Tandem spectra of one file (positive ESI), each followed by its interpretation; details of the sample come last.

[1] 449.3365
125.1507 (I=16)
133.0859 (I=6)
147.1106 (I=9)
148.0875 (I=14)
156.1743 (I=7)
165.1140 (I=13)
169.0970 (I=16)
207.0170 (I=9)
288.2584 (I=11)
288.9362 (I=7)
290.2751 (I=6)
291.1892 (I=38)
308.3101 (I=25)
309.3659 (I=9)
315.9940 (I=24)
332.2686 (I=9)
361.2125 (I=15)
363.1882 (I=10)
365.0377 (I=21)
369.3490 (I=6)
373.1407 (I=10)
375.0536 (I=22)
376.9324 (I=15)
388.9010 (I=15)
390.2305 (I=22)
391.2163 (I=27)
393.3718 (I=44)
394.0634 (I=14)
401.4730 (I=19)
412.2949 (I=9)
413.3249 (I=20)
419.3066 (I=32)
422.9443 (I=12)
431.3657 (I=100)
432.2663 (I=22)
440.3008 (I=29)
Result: Best ion formula, uncertain: C26H45N2O4+. A better scan would help confirm this. Much of the strong signal is not assigned to this ion. Observed at 705 s.

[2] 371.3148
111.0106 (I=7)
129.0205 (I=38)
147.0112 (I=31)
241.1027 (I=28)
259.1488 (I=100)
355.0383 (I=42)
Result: Composition C22H43O4+; not identified further. A better scan would help confirm this. Much of the strong signal is not assigned to this ion. Observed at 717 s.

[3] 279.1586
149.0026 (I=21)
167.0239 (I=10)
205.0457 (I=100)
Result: Best ion formula, uncertain: C16H23O4+. Much of the strong signal is not assigned to this ion. Observed at 721 s.

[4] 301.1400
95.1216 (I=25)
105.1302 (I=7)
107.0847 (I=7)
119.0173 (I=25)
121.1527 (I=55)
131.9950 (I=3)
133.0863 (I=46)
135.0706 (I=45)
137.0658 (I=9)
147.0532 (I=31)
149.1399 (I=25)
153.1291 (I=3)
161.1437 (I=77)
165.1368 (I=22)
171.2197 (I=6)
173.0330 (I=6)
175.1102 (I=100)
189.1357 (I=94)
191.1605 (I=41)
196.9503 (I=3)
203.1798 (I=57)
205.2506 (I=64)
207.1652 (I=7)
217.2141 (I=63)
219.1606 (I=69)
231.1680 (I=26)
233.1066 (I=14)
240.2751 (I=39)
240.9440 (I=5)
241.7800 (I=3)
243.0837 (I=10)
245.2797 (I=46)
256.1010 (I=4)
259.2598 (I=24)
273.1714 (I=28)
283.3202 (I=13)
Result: Best ion formula, uncertain: C16H22NaO4+. Observed at 726 s.

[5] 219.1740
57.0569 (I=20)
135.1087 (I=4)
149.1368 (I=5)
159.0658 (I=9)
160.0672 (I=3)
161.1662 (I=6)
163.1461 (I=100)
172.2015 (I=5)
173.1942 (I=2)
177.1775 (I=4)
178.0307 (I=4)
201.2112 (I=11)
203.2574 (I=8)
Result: Composition C15H23O+; not identified further. A better scan would help confirm this. Much of the strong signal is not assigned to this ion. Observed at 757 s.

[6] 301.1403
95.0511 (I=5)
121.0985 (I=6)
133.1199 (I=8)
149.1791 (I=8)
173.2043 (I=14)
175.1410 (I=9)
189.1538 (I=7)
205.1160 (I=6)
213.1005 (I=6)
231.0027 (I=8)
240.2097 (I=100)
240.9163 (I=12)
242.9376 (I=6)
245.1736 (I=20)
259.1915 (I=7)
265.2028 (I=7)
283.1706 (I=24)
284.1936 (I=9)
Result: Composition C16H22NaO4+; not identified further. This ion alone may not settle the call. Observed at 774 s.

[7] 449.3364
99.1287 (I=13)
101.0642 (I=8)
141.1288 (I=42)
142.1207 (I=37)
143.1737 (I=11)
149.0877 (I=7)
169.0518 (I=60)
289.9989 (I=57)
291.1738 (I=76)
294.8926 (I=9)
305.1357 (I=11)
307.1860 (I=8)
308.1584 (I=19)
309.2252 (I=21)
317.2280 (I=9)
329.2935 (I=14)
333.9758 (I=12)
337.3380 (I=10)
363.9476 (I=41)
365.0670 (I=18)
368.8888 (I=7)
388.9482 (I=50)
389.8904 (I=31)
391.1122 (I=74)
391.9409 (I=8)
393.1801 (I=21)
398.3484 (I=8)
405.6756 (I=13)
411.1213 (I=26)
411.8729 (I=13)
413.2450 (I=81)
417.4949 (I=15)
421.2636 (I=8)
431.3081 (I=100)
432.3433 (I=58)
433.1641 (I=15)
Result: Best ion formula, uncertain: C26H45N2O4+. A better scan would help confirm this. Much of the strong signal is not assigned to this ion. Observed at 778 s.

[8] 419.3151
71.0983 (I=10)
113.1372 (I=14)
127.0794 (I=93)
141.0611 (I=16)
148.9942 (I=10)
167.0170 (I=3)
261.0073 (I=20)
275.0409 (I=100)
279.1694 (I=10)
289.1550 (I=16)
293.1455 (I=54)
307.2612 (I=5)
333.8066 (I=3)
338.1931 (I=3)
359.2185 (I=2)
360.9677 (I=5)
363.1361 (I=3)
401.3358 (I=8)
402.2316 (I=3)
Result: Composition C26H43O4+; not identified further. A better scan would help confirm this. Much of the strong signal is not assigned to this ion. Observed at 784 s.

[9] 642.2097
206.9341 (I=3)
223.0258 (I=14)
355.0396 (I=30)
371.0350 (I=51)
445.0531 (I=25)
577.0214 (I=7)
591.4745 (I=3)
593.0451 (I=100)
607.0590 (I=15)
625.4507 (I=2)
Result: Likely siloxane background ion. A better scan would help confirm this. Observed at 786 s.

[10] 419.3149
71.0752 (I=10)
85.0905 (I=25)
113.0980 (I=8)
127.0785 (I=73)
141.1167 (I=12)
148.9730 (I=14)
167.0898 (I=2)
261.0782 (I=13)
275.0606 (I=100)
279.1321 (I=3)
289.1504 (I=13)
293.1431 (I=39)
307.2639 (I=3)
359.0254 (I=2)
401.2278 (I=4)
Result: Composition C26H43O4+; not identified further. A better scan would help confirm this. Much of the strong signal is not assigned to this ion. Observed at 811 s.

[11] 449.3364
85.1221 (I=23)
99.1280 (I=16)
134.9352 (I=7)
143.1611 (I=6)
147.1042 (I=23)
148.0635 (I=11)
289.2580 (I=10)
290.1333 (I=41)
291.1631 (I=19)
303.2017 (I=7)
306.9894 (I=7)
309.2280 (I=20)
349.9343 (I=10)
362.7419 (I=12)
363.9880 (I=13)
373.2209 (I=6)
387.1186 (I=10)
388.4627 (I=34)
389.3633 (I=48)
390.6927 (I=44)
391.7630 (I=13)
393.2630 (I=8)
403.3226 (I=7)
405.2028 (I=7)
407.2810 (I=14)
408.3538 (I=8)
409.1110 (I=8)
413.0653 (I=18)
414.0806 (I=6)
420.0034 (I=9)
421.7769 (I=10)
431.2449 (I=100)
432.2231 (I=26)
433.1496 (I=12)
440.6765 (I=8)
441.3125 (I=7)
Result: Best ion formula, uncertain: C26H45N2O4+. A better scan would help confirm this. Much of the strong signal is not assigned to this ion. Observed at 813 s.

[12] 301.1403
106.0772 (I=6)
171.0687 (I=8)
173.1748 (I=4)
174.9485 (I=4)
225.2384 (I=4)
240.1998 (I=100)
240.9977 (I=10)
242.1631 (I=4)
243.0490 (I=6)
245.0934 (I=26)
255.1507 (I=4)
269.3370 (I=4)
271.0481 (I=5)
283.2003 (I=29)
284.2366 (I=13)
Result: Composition C16H22NaO4+; not identified further. This ion alone may not settle the call. Observed at 816 s.

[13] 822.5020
152.0065 (I=1)
164.0068 (I=5) (C4H3N3NaO3+)
219.1744 (I=11) (C15H23O+)
241.1563 (I=2) (C15H22NaO+)
245.1513 (I=2) (C14H22NaO2+)
257.1507 (I=1)
270.1826 (I=1) (C16H25NNaO+)
282.1463 (I=2) (C16H21NNaO2+)
325.1524 (I=5) (C17H22N2NaO3+)
327.1679 (I=1)
330.1062 (I=1)
368.1579 (I=20) (C18H23N3NaO4+)
370.1736 (I=3) (C18H25N3NaO4+)
382.1740 (I=4) (C19H25N3NaO4+)
386.1688 (I=14) (C18H25N3NaO5+)
548.2729 (I=2) (C29H39N3NaO6+)
586.3248 (I=29) (C33H45N3NaO5+)
588.3400 (I=2) (C33H47N3NaO5+)
601.3486 (I=4) (C36H50NaO6+)
604.3355 (I=14) (C33H47N3NaO6+)
765.4325 (I=3)
766.4396 (I=7) (C44H61N3NaO7+ (loss of C4H8))
822.5021 (I=100) (C48H69N3NaO7+ precursor)
Result: Likely formula C48H69N3O7 ([M+Na]+, ion C48H69N3NaO7+). Observed at 826 s.
Ranked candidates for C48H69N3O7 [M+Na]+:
  CC(C)(C)c1cc(Cn2c(=O)n(Cc3cc(C(C)(C)C)c(O)c(C(C)(C)C)c3)c(=O)n(Cc3cc(C(C)(C)C)c(O)c(C(C)(C)CO)c3)c2=O)cc(C(C)(C)C)c1O (in silico) 0.07
  CC(C)(C)c1cc(Cn2c(=O)n(Cc3cc(C(C)(C)C)c(O)c(C(C)(C)C)c3)c(=O)n(C(O)c3cc(C(C)(C)C)c(O)c(C(C)(C)C)c3)c2=O)cc(C(C)(C)C)c1O (in silico) 0.04
  CC(C)(C)c1cc(Cn2c(=O)n(Cc3cc(C(C)(C)C)c(O)c(C(C)(C)C)c3)c(=O)n(Cc3cc(C(C)(C)C)c(O)c(C(C)(C)C)c3O)c2=O)cc(C(C)(C)C)c1O (in silico) 0.04
  none of these 0.85

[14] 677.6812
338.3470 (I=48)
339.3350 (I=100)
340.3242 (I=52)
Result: Composition C44H87N2O2+; not identified further. The selected precursor is its M+2 isotope peak. Observed at 830 s.

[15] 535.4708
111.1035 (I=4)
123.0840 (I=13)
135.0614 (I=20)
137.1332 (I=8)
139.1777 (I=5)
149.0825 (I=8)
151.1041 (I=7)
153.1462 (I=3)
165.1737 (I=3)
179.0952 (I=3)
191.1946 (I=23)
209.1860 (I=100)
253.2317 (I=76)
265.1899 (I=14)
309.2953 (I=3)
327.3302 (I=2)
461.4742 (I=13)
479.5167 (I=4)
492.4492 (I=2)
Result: Composition C34H63O4+; not identified further. A better scan would help confirm this. Observed at 833 s.

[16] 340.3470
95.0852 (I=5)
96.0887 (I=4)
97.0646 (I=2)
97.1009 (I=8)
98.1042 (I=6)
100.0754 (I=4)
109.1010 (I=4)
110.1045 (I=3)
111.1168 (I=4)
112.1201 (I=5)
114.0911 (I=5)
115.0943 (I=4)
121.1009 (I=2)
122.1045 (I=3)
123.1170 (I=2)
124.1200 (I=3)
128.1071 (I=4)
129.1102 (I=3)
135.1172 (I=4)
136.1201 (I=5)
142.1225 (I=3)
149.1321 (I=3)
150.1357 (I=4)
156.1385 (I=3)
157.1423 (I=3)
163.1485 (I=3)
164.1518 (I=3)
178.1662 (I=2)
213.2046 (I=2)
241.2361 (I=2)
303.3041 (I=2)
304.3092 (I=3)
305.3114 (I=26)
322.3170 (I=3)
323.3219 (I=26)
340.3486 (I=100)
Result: Neutral losses: NH3 to 323.3219, H2O + NH3 to 305.3114. Fragments with one fitting formula: 135.1172 C10H15+, 128.1071 C7H14NO+, 123.1170 C9H15+, 121.1009 C9H13+, 114.0911 C6H12NO+, 111.1168 C8H15+, 109.1010 C8H13+, 100.0754 C5H10NO+, 97.1009 C7H13+, 97.0646 C6H9O+, 95.0852 C7H11+. Formula: undetermined. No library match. Observed at 838 s.

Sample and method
MS platform: LTQ Velos ETD
Run type: pooled QC
Method: lipidomics LC-MS/MS positive mode
Dataset: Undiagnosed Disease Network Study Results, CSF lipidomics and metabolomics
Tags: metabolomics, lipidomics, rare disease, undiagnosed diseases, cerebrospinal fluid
